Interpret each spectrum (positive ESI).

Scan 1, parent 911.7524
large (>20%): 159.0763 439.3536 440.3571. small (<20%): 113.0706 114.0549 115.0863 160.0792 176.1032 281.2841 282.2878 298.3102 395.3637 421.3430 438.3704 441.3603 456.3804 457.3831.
Likely formula C25H49N3O4 ([2M+H]+, ion C50H99N6O8+). This ion alone may not settle the call. Confidence 0.84. tR 8.3 min.
Peak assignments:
m/z 281.2841 C19H37O+
m/z 159.0763 C6H11N2O3+
m/z 113.0706 C5H9N2O+

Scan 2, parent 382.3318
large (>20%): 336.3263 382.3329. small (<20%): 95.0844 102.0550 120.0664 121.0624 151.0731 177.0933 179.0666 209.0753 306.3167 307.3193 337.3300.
Composition C23H44NO3+; not identified further. tR 8.5 min.

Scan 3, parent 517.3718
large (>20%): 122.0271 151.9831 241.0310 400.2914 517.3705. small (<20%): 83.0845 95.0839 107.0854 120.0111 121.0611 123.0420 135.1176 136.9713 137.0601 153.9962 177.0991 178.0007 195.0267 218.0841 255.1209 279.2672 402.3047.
Low-mass fragments fit 137.0601 C8H9O2+, 107.0854 C8H11+. No confident formula. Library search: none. tR 7.8 min.

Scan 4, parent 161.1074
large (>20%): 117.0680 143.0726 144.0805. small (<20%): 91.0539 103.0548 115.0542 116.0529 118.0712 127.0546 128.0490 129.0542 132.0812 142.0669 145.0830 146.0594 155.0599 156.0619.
[M+H]+ of C10H12N2, probably Tryptamine, NCCc1c[nH]c2ccccc12. Likely class: Indoles and derivatives. Confidence 0.83. tR 2.1 min.
Candidates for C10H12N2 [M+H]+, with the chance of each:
Tryptamine, NCCc1c[nH]c2ccccc12, p=83%
not listed, p=17%
Peak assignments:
m/z 144.0805 C10H10N+ loss of NH3
m/z 143.0726 C10H9N+•
m/z 115.0542 C9H7+ loss of CH6N2
m/z 91.0539 C7H7+ loss of C3H6N2

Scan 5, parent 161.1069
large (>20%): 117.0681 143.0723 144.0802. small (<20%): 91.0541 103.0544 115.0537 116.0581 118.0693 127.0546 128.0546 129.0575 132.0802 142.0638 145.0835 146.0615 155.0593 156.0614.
[M+H]+ of C10H12N2, probably Tryptamine, NCCc1c[nH]c2ccccc12. Likely class: Indoles and derivatives. Confidence 0.83. tR 2.0 min.
Candidates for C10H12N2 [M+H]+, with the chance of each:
Tryptamine, NCCc1c[nH]c2ccccc12, p=83%
not listed, p=17%
Peak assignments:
m/z 144.0802 C10H10N+ loss of NH3
m/z 143.0723 C10H9N+•
m/z 115.0537 C9H7+ loss of CH6N2
m/z 91.0541 C7H7+ loss of C3H6N2

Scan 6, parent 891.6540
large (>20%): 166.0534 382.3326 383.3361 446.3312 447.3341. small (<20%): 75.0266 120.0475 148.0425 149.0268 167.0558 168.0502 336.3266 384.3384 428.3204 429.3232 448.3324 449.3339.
Likely formula C24H47NO4S ([2M+H]+, ion C48H95N2O8S2+). Likely class: Carboxylic acids and derivatives. This ion alone may not settle the call. Confidence 0.85. tR 8.5 min.
Peak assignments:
m/z 382.3326 C23H44NO3+
m/z 166.0534 C5H12NO3S+
m/z 149.0268 C5H9O3S+

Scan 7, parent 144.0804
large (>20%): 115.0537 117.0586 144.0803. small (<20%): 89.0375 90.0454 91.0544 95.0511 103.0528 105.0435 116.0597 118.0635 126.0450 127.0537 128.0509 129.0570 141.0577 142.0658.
Composition C10H10N+; not identified further. This scan alone may not settle the call. tR 2.2 min.

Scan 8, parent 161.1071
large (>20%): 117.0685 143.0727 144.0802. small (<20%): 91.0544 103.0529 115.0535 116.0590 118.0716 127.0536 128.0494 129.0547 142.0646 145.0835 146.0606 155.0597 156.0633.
[M+H]+ of C10H12N2, probably Tryptamine, NCCc1c[nH]c2ccccc12. Likely class: Indoles and derivatives. Confidence 0.83. tR 2.2 min.
Candidates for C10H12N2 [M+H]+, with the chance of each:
Tryptamine, NCCc1c[nH]c2ccccc12, p=83%
not listed, p=17%
Peak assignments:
m/z 144.0802 C10H10N+ loss of NH3
m/z 143.0727 C10H9N+•
m/z 115.0535 C9H7+ loss of CH6N2
m/z 91.0544 C7H7+ loss of C3H6N2

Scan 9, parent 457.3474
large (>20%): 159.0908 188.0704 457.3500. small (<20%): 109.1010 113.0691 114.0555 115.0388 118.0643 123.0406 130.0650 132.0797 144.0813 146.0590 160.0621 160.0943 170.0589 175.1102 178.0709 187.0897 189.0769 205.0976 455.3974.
Low-mass fragments fit 159.0908 C10H11N2+, 132.0797 C9H10N+, 114.0555 C5H8NO2+. Tentative formulas, best first: C25H49N2O3S+, score 0.14. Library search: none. tR 8.8 min.

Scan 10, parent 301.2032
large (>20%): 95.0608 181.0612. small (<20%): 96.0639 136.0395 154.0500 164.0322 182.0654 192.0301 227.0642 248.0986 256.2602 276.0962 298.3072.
Low-mass fragments fit 95.0608 C5H7N2+. No confident formula. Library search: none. tR 6.9 min.

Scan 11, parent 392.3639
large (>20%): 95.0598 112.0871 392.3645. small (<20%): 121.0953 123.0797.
Likely formula C24H45N3O ([M+H]+, ion C24H46N3O+). Confidence 0.85. tR 8.0 min.
Candidates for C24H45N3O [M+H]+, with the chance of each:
N-[2-(1H-imidazol-5-yl)ethyl]nonadecanamide, CCCCCCCCCCCCCCCCCCC(=O)NCCc1cnc[nH]1 (in silico), p=11%
not listed, p=89%
Peak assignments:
m/z 392.3645 C24H46N3O+ (precursor)
m/z 123.0797 C8H11O+
m/z 112.0871 C5H10N3+
m/z 95.0598 C5H7N2+

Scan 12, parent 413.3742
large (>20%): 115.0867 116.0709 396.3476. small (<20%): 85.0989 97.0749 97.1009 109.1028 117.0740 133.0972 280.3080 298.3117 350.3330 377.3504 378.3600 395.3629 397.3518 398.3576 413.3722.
Likely formula C24H48N2O3 ([M+H]+, ion C24H49N2O3+). Likely class: Carboxylic acids and derivatives. Confidence 0.99. tR 7.2 min.
Candidates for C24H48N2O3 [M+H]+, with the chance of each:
Ornithine-C19:0, CCCCCCCCCCCCCCCCCCC(=O)NC(CCCN)C(=O)O, p=30%
not listed, p=70%
Peak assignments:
m/z 413.3722 C24H49N2O3+ (precursor)
m/z 396.3476 C24H46NO3+ loss of NH3
m/z 395.3629 C24H47N2O2+ loss of H2O
m/z 377.3504 C24H45N2O+ loss of 2 H2O
m/z 133.0972 C5H13N2O2+
m/z 116.0709 C5H10NO2+
m/z 115.0867 C5H11N2O+
m/z 97.0749 C5H9N2+

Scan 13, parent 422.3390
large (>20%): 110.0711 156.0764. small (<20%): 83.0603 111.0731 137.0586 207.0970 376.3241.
Tentatively 3-(1H-imidazol-5-yl)-2-(octadecanoylamino)propanoic acid, CCCCCCCCCCCCCCCCCC(=O)NC(Cc1cnc[nH]1)C(=O)O or a related isomer (C24H43N3O3, [M+H]+). Likely class: Carboxylic acids and derivatives. Confidence 0.66. tR 7.0 min.
Candidates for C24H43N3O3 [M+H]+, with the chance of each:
His-C18:0, CCCCCCCCCCCCCCCCCC(=O)NC(Cc1ncc[nH]1)C(=O)O, p=21%
3-(1H-imidazol-5-yl)-2-(octadecanoylamino)propanoic acid, CCCCCCCCCCCCCCCCCC(=O)NC(Cc1cnc[nH]1)C(=O)O, p=12%
not listed, p=67%
Peak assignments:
m/z 156.0764 C6H10N3O2+
m/z 137.0586 C8H9O2+
m/z 110.0711 C5H8N3+
m/z 83.0603 C4H7N2+

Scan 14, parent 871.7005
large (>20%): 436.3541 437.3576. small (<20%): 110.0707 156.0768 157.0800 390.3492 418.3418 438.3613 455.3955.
Tentatively His-C19:0, CCCCCCCCCCCCCCCCCCC(=O)NC(Cc1ncc[nH]1)C(=O)O or a related isomer (C25H45N3O3, [2M+H]+). This ion alone may not settle the call. Confidence 0.55. tR 7.3 min.
Peak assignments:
m/z 156.0768 C6H10N3O2+
m/z 110.0707 C5H8N3+

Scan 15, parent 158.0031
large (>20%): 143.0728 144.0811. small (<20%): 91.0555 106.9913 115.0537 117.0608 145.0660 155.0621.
No confident formula. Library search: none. tR 2.1 min.

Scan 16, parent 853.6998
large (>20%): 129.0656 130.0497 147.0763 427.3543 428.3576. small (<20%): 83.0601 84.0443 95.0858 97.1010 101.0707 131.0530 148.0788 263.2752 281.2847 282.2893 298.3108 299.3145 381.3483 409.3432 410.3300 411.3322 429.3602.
Likely formula C24H46N2O4 ([2M+H]+, ion C48H93N4O8+). This ion alone may not settle the call. Confidence 0.86. tR 8.4 min.
Peak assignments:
m/z 409.3432 C24H45N2O3+
m/z 298.3108 C19H40NO+
m/z 281.2847 C19H37O+
m/z 147.0763 C5H11N2O3+
m/z 130.0497 C5H8NO3+
m/z 129.0656 C5H9N2O2+
m/z 101.0707 C4H9N2O+

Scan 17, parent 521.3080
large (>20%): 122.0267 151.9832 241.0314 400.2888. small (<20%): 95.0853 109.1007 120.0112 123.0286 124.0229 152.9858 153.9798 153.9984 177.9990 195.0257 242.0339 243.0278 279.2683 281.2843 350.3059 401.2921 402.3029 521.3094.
Composition C25H49N2O5S2+; not identified further. Likely class: Carboxylic acids and derivatives. Confidence 0.99. tR 7.7 min.
Peak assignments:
m/z 521.3094 C25H49N2O5S2+ (precursor)
m/z 402.3029 C22H44NO3S+
m/z 400.2888 C22H42NO3S+
m/z 350.3059 C22H40NO2+
m/z 281.2843 C19H37O+
m/z 279.2683 C19H35O+
m/z 177.9990 C5H8NO2S2+
m/z 153.9984 C3H8NO2S2+
m/z 153.9798 C2H4NO5S+
m/z 151.9832 C3H6NO2S2+
m/z 122.0267 C3H8NO2S+
m/z 120.0112 C3H6NO2S+
m/z 109.1007 C8H13+
m/z 95.0853 C7H11+

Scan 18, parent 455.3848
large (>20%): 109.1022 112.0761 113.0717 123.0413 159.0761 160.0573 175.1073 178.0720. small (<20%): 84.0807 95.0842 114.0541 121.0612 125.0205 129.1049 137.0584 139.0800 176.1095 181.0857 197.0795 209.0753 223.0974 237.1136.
Best ion formula, uncertain: C26H51N2O4+. Confidence 0.76. tR 8.7 min.
Candidates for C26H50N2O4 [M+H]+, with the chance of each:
6-(dodecanoylamino)-2-(octanoylamino)hexanoic acid, CCCCCCCCCCCC(=O)NCCCCC(NC(=O)CCCCCCC)C(=O)O, p=19%
not listed, p=81%
Peak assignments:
m/z 197.0795 C10H13O4+
m/z 181.0857 C10H13O3+
m/z 175.1073 C7H15N2O3+
m/z 159.0761 C6H11N2O3+
m/z 121.0612 C3H9N2O3+
m/z 114.0541 C5H8NO2+
m/z 113.0717 C5H9N2O+
m/z 112.0761 C6H10NO+
m/z 84.0807 C5H10N+

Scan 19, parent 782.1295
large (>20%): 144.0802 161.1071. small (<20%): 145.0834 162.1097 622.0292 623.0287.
Low-mass fragments fit 161.1071 C10H13N2+, 144.0802 C10H10N+. No confident formula. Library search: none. tR 2.0 min.

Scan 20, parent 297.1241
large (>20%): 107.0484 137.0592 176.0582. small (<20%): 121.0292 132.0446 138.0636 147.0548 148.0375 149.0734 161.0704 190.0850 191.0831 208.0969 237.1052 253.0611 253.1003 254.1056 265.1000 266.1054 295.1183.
Best ion formula, uncertain: C17H17N2O3+. Confidence 0.67. tR 3.3 min.
Peak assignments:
m/z 254.1056 C15H14N2O2+•
m/z 253.0611 C14H9N2O3+ loss of C3H8
m/z 208.0969 C11H14NO3+ loss of C6H3N
m/z 190.0850 C11H12NO2+
m/z 176.0582 C9H8N2O2+•
m/z 161.0704 C9H9N2O+
m/z 147.0548 C8H7N2O+
m/z 137.0592 C8H9O2+
m/z 132.0446 C8H6NO+
m/z 107.0484 C7H7O+

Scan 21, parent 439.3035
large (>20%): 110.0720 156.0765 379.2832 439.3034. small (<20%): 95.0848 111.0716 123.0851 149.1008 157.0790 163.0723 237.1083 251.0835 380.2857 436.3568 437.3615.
Best ion formula, uncertain: C23H44NaO6+. Confidence 0.56. tR 8.1 min.
Candidates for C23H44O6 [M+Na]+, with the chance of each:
2-O-[(3r)-3-(acetyloxy)octadecanoyl]-glycerol, CCCCCCCCCCCCCCCC(CC(=O)OC(CO)CO)OC(C)=O, p=13%
not listed, p=87%
Peak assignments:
m/z 439.3034 C23H44NaO6+ (precursor)
m/z 379.2832 C23H39O4+ loss of H5NaO2
m/z 237.1083 C11H18NaO4+
m/z 163.0723 C8H12NaO2+
m/z 95.0848 C7H11+

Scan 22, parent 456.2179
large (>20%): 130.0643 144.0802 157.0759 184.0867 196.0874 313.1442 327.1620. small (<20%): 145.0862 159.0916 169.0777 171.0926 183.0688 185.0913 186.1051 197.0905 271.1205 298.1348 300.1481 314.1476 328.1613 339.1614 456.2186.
Low-mass fragments fit 159.0916 C10H11N2+, 157.0759 C10H9N2+, 144.0802 C10H10N+, 130.0643 C9H8N+. No confident formula. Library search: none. tR 5.6 min.

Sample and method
MS platform: maXis
Preparation in this study: Fatty acids chemically coupled to amines; crude mixtures analysed by LC-MS/MS on a Bruker maXis Q-ToF in positive mode, Kinetex polar C18 column, water/acetonitrile with 0.1% formic acid gradient.
Method: LC-MS/MS positive mode, maXis Q-ToF
Material: synthetic N-acyl amide mixture from C19:0 fatty acid
Run type: standard
Dataset: Synthetic mixtures of acyl amides
Repository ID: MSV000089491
